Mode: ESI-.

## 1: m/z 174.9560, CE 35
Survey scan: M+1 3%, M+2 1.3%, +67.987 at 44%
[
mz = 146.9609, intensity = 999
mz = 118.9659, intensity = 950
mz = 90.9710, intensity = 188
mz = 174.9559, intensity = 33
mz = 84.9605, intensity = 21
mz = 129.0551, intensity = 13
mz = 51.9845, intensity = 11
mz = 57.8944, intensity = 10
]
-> Probably not a sample metabolite as such: calcium adduct ion, CaC3H3O6-. Estimated probability 0.89. Elutes at 0.6 min.

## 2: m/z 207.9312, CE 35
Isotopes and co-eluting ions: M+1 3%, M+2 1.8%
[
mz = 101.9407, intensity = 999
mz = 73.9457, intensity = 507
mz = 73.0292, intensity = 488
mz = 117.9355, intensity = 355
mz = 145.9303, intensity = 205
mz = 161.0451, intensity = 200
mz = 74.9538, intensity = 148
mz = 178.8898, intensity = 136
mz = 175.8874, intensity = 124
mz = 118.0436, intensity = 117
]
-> Likely inorganic or metal-containing ion. Estimated probability 0.80. Elutes at 0.6 min.

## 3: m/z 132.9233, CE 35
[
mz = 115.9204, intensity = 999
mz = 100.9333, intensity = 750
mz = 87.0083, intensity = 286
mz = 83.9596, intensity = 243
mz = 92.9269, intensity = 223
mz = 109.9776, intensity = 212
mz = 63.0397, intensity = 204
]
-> Likely inorganic or metal-containing ion. A better scan would help confirm this. Estimated probability 0.78. Elutes at 0.6 min.

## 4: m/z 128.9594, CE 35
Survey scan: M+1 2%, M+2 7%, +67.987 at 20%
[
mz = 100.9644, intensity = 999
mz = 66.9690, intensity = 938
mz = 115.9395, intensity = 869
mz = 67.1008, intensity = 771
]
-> Likely inorganic or metal-containing ion. Estimated probability 0.65. Elutes at 0.6 min.

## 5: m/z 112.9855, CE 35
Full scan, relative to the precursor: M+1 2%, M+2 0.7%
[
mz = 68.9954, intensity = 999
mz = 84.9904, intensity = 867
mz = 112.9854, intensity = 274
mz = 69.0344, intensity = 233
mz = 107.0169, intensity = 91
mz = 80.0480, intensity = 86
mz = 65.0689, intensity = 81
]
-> Likely Trifluoroacetic acid, O=C(O)C(F)(F)F (C2HF3O2, [M-H]-). Estimated probability 0.74. Elutes at 0.6 min.
Peak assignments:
  68.9954 CF3- loss of CO2
  84.9904 CF3O- loss of CO
  112.9854 precursor
Chance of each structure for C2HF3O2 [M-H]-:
  Trifluoroacetic acid, O=C(O)C(F)(F)F 74%
  something else 26%

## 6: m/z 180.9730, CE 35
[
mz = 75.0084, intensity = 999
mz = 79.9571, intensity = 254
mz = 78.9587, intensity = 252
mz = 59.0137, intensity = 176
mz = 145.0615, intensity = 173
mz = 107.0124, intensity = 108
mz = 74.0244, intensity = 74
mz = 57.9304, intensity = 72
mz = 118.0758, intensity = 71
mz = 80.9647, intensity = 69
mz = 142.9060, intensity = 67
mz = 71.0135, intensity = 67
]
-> Formula candidates: C4H6O4PS- (score 0.66, explains 62%). The first would be C4H7O4PS as [M-H]-. Elutes at 0.7 min.

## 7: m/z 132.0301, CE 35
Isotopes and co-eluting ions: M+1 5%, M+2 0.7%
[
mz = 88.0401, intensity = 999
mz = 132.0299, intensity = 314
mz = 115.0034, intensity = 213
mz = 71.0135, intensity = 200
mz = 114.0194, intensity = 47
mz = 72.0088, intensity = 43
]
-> C4H7NO4, seen as [M-H]-; assigned to Aspartic acid, NC(CC(=O)O)C(=O)O. Class: Carboxylic acids and derivatives. A better scan would help confirm this. Estimated probability 0.90. Elutes at 0.8 min.
Peak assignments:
  71.0135 C3H3O2- loss of CH3NO2
  72.0088 C2H2NO2- loss of C2H4O2
  88.0401 C3H6NO2- loss of CO2
  114.0194 C4H4NO3- loss of H2O
  115.0034 C4H3O4- loss of NH3
  132.0299 precursor
Chance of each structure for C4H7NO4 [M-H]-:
  Aspartic acid, NC(CC(=O)O)C(=O)O 90%
  something else 10%

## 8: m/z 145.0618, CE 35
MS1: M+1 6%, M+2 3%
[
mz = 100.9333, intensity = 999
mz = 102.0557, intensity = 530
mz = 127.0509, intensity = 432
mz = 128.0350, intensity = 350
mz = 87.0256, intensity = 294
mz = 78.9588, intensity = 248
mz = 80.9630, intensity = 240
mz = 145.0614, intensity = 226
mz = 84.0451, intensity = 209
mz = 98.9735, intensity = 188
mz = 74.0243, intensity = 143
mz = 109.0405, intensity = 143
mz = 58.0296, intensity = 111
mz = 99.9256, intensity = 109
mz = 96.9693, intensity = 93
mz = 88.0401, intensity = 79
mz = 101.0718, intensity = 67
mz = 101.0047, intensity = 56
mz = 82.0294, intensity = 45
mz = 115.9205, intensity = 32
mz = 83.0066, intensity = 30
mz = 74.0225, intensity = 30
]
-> The ion is C5H9N2O3-. Elutes at 0.8 min.

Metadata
Organism or sample type: Homo sapiens
Instrument: Thermo Fusion Tribrid Orbitrap
This injection: clinical group: ulcerative colitis; treatment: before FMT-AID; material: colon biopsy; chromatography: Reversed phase; ACQUITY UPLC CSH C18 (100 x 1 mm, 1.7 um); sample source: Biopsy
Study: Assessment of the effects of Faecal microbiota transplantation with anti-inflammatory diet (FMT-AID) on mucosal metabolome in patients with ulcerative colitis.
